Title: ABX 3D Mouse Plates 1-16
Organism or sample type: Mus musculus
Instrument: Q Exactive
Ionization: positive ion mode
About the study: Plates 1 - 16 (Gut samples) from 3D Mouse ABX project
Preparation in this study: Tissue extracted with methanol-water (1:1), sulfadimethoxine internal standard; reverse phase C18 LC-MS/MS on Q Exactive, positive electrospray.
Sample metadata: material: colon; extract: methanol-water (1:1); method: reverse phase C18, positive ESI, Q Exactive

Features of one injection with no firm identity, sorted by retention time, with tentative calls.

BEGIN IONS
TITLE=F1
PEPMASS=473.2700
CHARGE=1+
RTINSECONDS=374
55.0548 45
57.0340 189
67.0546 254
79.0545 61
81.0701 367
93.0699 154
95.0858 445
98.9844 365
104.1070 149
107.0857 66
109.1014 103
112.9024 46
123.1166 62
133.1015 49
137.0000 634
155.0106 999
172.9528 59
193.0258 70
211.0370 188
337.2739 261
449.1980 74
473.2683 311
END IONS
Low-mass fragments fit 123.1166 C9H15+, 109.1014 C8H13+, 107.0857 C8H11+, 104.1070 C5H14NO+, 95.0858 C7H11+, 93.0699 C7H9+, 81.0701 C6H9+, 79.0545 C6H7+, 67.0546 C5H7+, 57.0340 C3H5O+.

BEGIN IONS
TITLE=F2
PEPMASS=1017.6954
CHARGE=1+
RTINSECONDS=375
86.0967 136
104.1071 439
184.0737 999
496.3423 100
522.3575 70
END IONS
Low-mass fragments fit 104.1071 C5H14NO+, 86.0967 C5H12N+. Possible markers: 104.1071 (choline).

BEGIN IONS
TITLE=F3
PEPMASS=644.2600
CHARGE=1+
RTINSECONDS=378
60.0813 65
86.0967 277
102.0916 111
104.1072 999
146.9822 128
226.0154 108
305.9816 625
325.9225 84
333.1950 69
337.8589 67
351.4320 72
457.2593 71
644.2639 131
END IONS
Low-mass fragments fit 104.1072 C5H14NO+, 102.0916 C5H12NO+, 86.0967 C5H12N+, 60.0813 C3H10N+. Possible markers: 104.1072 (choline), 86.0967 (leucine or isoleucine immonium).

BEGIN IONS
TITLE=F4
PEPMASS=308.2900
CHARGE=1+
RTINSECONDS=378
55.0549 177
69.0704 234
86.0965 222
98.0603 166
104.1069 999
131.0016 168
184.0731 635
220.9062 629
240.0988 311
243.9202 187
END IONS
Low-mass fragments fit 104.1069 C5H14NO+, 98.0603 C5H8NO+, 86.0965 C5H12N+, 69.0704 C5H9+, 55.0549 C4H7+. Possible markers: 104.1069 (choline).

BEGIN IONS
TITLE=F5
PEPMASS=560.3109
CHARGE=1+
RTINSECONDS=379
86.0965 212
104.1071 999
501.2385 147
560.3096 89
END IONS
Likely the lipid LPC 18:1 (C26H52NO7P, [M+K]+). (p = 0.89).
Peak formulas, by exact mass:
  86.0965 C5H12N+
  104.1071 C5H14NO+
  501.2385 C23H43KO7P+
  560.3096 precursor

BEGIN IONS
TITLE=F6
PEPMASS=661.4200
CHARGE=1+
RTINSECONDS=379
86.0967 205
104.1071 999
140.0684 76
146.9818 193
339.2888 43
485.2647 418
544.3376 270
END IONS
Low-mass fragments fit 104.1071 C5H14NO+, 86.0967 C5H12N+. Possible markers: 104.1071 (choline), 86.0967 (leucine or isoleucine immonium).

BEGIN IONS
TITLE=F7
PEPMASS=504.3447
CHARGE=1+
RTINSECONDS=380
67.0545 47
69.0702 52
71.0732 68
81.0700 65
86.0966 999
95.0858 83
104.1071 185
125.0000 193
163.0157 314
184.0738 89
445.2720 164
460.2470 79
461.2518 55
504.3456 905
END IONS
Tentative composition C26H51NO6P+. Class: Glycerophospholipids. (p = 0.84).
Peak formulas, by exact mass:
  67.0545 C5H7+
  69.0702 C5H9+
  81.0700 C6H9+
  86.0966 C5H12N+
  95.0858 C7H11+
  104.1071 C5H14NO+
  125.0000 C2H6O4P+
  163.0157 C5H8O4P+
  184.0738 C5H15NO4P+
  445.2720 C23H42O6P+
  504.3456 precursor

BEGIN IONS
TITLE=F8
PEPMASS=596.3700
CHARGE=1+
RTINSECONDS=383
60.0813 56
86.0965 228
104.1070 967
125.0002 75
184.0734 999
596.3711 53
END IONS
A weak lead: LPC 24:6, C32H54NO7P, [M+H]+. (p = 0.58).
Peak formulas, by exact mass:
  60.0813 C3H10N+
  86.0965 C5H12N+
  104.1070 C5H14NO+
  125.0002 C2H6O4P+
  184.0734 C5H15NO4P+
  596.3711 precursor

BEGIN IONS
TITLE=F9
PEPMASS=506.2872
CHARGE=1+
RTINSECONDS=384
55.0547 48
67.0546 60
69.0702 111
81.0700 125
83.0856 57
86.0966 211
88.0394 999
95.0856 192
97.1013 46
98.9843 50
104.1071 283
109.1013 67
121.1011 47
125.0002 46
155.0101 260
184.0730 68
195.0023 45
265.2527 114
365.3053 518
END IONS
Tentative composition C24H45NO8P+. This ion alone may not settle the call. (p = 0.77).
Peak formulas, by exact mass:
  55.0547 C4H7+
  67.0546 C5H7+
  69.0702 C5H9+
  81.0700 C6H9+
  83.0856 C6H11+
  86.0966 C5H12N+
  88.0394 C3H6NO2+
  95.0856 C7H11+
  97.1013 C7H13+
  98.9843 H4O4P+
  104.1071 C5H14NO+
  109.1013 C8H13+
  121.1011 C9H13+
  125.0002 C2H6O4P+
  155.0101 C3H8O5P+
  184.0730 C5H15NO4P+
  265.2527 C18H33O+
  365.3053 C23H41O3+

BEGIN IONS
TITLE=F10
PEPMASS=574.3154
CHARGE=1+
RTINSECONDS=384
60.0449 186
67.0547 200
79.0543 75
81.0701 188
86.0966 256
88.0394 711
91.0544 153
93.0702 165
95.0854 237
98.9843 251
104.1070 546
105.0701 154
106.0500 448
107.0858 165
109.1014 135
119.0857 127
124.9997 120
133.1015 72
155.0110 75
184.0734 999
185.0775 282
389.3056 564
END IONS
Likely the lipid LPS 22:4 (C28H48NO9P, [M+H]+). (p = 0.71).
Peak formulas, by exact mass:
  60.0449 C2H6NO+
  67.0547 C5H7+
  79.0543 C6H7+
  81.0701 C6H9+
  86.0966 C5H12N+
  88.0394 C3H6NO2+
  91.0544 C7H7+
  93.0702 C7H9+
  95.0854 C7H11+
  98.9843 H4O4P+
  104.1070 C5H14NO+
  105.0701 C8H9+
  106.0500 C3H8NO3+
  107.0858 C8H11+
  109.1014 C8H13+
  119.0857 C9H11+
  124.9997 C2H6O4P+
  133.1015 C10H13+
  155.0110 C3H8O5P+
  184.0734 C5H15NO4P+
  389.3056 C25H41O3+

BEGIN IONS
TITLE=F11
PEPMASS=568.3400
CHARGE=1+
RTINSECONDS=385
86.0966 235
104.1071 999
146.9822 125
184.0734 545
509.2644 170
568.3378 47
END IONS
C28H52NNaO7P+; most likely C28H52NO7P as [M+Na]+. No structure assigned. Class: Glycerophospholipids. (p = 0.70).
Peak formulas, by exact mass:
  86.0966 C5H12N+
  104.1071 C5H14NO+
  146.9822 C2H5NaO4P+
  509.2644 C25H43NaO7P+
  568.3378 precursor

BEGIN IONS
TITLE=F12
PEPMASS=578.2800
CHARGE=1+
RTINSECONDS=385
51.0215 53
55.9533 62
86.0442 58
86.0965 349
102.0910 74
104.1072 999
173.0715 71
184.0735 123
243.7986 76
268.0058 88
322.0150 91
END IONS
Low-mass fragments fit 104.1072 C5H14NO+, 86.0965 C5H12N+. Possible markers: 104.1072 (choline).

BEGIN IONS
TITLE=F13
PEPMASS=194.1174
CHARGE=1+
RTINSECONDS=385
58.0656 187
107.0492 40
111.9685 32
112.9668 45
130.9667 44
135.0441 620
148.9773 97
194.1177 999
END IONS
Composition C11H16NO2+; not identified further. A better scan would help confirm this. (p = 0.98).
Candidates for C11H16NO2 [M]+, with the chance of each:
  (4-carboxyphenyl)methyl-trimethylazanium, C[N+](C)(C)Cc1ccc(C(=O)O)cc1: 34%
  not listed: 66%
Peak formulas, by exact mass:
  58.0656 C3H8N+
  107.0492 C7H7O+
  135.0441 C8H7O2+
  194.1177 precursor

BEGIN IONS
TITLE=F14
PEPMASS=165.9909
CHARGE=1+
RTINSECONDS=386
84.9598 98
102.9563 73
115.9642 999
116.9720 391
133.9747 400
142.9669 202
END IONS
Likely inorganic or metal-containing ion. (p = 0.80)

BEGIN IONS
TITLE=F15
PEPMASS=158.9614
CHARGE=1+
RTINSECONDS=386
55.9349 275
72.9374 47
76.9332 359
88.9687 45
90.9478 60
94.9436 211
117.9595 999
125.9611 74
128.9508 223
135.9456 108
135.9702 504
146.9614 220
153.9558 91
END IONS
Likely inorganic or metal-containing ion. (p = 0.80)

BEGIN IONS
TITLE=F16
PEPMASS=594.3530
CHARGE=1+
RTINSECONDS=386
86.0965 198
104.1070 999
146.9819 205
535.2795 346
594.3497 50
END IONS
A weak lead: LPC 22:4, C30H54NO7P, [M+Na]+. (p = 0.62).
Peak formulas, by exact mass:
  86.0965 C5H12N+
  104.1070 C5H14NO+
  146.9819 C2H5NaO4P+
  535.2795 C27H45NaO7P+
  594.3497 precursor

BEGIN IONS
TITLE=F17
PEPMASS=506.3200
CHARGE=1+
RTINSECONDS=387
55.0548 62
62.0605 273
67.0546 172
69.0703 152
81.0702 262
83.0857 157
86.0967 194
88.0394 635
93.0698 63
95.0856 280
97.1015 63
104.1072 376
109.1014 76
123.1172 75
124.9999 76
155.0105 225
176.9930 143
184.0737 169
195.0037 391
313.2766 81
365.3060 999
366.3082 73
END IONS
Low-mass fragments fit 123.1172 C9H15+, 109.1014 C8H13+, 104.1072 C5H14NO+, 97.1015 C7H13+, 95.0856 C7H11+, 93.0698 C7H9+, 88.0394 C3H6NO2+, 86.0967 C5H12N+, 83.0857 C6H11+, 81.0702 C6H9+, 69.0703 C5H9+, 67.0546 C5H7+, 62.0605 C2H8NO+, 55.0548 C4H7+. Possible markers: 104.1072 (choline). Formula candidates: C25H45N3NaO6+ (96% of fragment height).

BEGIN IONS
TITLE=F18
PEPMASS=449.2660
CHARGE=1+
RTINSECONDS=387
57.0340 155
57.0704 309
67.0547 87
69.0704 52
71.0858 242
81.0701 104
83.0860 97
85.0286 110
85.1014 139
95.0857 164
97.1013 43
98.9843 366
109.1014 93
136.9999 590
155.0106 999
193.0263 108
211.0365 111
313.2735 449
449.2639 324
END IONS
Tentative composition C22H42O7P+. This ion alone may not settle the call. (p = 0.73).
Peak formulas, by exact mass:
  57.0340 C3H5O+
  57.0704 C4H9+
  67.0547 C5H7+
  69.0704 C5H9+
  71.0858 C5H11+
  81.0701 C6H9+
  83.0860 C6H11+
  85.0286 C4H5O2+
  85.1014 C6H13+
  95.0857 C7H11+
  97.1013 C7H13+
  98.9843 H4O4P+
  109.1014 C8H13+
  136.9999 C3H6O4P+
  155.0106 C3H8O5P+
  193.0263 C6H10O5P+
  211.0365 C6H12O6P+
  313.2735 C19H37O3+
  449.2639 precursor

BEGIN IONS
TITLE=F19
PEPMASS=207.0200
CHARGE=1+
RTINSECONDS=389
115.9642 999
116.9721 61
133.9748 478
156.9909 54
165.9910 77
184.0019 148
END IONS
Likely inorganic or metal-containing ion. A better scan would help confirm this. (p = 0.78)

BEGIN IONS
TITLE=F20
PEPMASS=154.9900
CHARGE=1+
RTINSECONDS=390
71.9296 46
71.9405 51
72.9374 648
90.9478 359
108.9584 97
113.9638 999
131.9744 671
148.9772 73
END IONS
Likely inorganic or metal-containing ion. (p = 0.80)

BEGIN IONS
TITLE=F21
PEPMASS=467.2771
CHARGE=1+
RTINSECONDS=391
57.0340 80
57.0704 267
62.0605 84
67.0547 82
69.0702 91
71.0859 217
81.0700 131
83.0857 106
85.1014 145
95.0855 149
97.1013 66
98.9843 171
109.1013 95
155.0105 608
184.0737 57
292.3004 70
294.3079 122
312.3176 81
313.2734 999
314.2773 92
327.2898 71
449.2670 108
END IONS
Tentative composition C22H44O8P+. Class: Glycerophospholipids. (p = 0.68).
Peak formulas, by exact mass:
  57.0340 C3H5O+
  57.0704 C4H9+
  67.0547 C5H7+
  69.0702 C5H9+
  71.0859 C5H11+
  81.0700 C6H9+
  83.0857 C6H11+
  85.1014 C6H13+
  95.0855 C7H11+
  97.1013 C7H13+
  98.9843 H4O4P+
  109.1013 C8H13+
  155.0105 C3H8O5P+
  313.2734 C19H37O3+
  327.2898 C20H39O3+
  449.2670 C22H42O7P+

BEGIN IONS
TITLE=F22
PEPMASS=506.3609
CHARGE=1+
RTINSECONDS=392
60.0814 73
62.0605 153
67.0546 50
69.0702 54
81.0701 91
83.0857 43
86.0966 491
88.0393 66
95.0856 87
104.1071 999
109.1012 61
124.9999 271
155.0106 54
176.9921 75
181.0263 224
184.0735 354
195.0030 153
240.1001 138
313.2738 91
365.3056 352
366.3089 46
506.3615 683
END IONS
C26H53NO6P+; most likely C26H52NO6P as [M+H]+. No structure assigned. Class: Glycerophospholipids. (p = 0.90).
Peak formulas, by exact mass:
  60.0814 C3H10N+
  62.0605 C2H8NO+
  67.0546 C5H7+
  69.0702 C5H9+
  81.0701 C6H9+
  83.0857 C6H11+
  86.0966 C5H12N+
  88.0393 C3H6NO2+
  95.0856 C7H11+
  104.1071 C5H14NO+
  109.1012 C8H13+
  124.9999 C2H6O4P+
  155.0106 C3H8O5P+
  181.0263 C5H10O5P+
  184.0735 C5H15NO4P+
  240.1001 C8H19NO5P+
  313.2738 C19H37O3+
  365.3056 C23H41O3+
  506.3615 precursor
